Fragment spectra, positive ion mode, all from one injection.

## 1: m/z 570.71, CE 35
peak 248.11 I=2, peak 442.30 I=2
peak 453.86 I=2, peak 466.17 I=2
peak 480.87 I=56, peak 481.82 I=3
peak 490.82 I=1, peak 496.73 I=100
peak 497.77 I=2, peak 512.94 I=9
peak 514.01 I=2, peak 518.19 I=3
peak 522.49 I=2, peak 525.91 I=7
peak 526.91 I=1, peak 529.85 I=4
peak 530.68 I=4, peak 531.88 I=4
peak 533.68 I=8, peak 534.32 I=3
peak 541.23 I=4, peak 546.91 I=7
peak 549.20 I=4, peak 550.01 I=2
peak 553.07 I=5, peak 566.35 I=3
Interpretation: Reads as inorganic or metal-containing ion. Estimated probability 0.65. Eluted at 6372 s.

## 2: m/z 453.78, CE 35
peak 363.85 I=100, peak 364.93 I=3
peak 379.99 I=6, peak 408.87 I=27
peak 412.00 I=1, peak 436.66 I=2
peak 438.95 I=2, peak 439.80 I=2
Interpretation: Reads as inorganic or metal-containing ion. Estimated probability 0.80. Eluted at 6374 s.

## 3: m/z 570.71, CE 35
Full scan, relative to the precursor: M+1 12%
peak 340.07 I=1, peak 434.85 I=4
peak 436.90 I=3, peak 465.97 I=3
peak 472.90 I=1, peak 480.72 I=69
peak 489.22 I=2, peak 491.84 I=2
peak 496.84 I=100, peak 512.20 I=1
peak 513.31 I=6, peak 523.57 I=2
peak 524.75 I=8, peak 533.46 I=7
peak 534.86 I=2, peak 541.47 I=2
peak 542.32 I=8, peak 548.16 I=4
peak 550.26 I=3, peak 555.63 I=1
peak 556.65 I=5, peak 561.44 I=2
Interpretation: Reads as inorganic or metal-containing ion. Estimated probability 0.65. Eluted at 6375 s.

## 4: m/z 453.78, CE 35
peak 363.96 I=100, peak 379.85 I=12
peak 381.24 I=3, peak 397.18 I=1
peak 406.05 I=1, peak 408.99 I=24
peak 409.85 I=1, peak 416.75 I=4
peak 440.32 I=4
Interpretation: Reads as inorganic or metal-containing ion. Estimated probability 0.65. Eluted at 6376 s.

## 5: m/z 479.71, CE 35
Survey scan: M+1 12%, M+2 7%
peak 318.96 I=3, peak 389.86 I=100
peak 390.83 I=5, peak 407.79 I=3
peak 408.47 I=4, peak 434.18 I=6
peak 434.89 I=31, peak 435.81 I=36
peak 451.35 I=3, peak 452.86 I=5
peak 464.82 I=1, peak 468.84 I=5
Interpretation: Reads as inorganic or metal-containing ion. Estimated probability 0.65. Eluted at 6377 s.

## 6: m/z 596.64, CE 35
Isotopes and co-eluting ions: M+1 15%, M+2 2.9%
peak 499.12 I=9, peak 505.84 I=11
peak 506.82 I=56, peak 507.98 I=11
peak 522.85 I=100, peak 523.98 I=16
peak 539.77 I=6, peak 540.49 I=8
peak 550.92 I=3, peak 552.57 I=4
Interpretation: Reads as inorganic or metal-containing ion. Estimated probability 0.65. Eluted at 6379 s.

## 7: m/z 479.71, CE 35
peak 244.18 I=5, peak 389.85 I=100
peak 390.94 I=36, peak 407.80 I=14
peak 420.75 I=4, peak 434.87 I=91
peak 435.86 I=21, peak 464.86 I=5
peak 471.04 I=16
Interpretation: Reads as inorganic or metal-containing ion. Estimated probability 0.65. The spectrum may be mixed. Eluted at 6380 s.

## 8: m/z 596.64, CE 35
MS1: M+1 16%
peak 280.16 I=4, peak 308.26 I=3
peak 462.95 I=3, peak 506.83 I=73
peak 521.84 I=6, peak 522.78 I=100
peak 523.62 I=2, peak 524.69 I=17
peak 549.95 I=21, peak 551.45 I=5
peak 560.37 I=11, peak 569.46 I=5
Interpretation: Reads as inorganic or metal-containing ion. Estimated probability 0.65. Eluted at 6382 s.

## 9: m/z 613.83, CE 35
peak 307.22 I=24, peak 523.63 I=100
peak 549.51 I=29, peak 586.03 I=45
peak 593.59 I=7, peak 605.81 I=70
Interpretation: Reads as inorganic or metal-containing ion. Estimated probability 0.65. The spectrum may be mixed. Eluted at 6385 s.

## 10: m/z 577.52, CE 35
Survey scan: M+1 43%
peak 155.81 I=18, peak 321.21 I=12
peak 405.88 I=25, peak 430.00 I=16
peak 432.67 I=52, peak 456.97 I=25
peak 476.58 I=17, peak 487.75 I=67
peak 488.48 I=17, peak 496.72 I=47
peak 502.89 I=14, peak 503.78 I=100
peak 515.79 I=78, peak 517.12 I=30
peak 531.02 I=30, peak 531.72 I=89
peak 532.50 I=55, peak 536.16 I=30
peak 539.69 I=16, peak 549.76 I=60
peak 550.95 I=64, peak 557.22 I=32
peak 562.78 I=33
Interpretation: Reads as inorganic or metal-containing ion. Estimated probability 0.65. Eluted at 6385 s.

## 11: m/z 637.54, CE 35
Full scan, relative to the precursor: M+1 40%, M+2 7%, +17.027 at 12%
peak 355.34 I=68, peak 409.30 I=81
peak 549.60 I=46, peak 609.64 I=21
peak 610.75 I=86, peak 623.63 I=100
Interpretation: Reads as inorganic or metal-containing ion. Estimated probability 0.65. Eluted at 6390 s.

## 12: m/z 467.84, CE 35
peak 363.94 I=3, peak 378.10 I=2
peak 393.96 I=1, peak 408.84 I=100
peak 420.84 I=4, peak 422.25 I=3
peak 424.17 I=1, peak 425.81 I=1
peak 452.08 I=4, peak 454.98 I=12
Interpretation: Reads as inorganic or metal-containing ion. Estimated probability 0.65. Eluted at 6393 s.

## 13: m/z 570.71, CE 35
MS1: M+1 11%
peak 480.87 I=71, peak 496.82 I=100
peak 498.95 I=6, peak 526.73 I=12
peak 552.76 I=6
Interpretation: Reads as inorganic or metal-containing ion. Estimated probability 0.65. Eluted at 6395 s.

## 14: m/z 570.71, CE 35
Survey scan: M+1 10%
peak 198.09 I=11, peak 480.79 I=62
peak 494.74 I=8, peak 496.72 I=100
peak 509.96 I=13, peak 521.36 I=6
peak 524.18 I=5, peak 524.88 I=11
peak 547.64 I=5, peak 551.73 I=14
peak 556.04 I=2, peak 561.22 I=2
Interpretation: Reads as inorganic or metal-containing ion. Estimated probability 0.65. Eluted at 6397 s.

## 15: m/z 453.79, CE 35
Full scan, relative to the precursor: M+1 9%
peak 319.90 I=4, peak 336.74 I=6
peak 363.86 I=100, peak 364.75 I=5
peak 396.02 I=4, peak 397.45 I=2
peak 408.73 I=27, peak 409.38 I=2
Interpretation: Reads as inorganic or metal-containing ion. Estimated probability 0.65. Eluted at 6403 s.

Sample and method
Listed for the study as a whole: food metagenome, blank sample
Instrument: LTQ-FT (Thermo Fisher Scientific)
Sample: organism: food metagenome; food: Cheeses (processed)
Study: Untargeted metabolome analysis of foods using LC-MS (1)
